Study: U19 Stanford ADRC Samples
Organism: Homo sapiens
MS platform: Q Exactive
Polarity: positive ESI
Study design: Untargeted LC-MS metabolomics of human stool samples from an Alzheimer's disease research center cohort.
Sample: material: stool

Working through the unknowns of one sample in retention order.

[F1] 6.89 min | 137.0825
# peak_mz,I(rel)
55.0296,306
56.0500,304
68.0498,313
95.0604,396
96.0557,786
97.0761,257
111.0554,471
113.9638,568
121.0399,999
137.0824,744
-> Ion formula probably C6H9N4+.

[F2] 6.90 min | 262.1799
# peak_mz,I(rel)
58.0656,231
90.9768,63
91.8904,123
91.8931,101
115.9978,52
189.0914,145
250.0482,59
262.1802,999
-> Ion formula probably C16H24NO2+.

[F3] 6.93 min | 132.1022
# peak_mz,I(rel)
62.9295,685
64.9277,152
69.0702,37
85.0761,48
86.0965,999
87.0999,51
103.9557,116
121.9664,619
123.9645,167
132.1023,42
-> Likely formula C6H13NO2 ([M+H]+, ion C6H14NO2+). Some main peaks are unassigned, so the spectrum may be mixed.
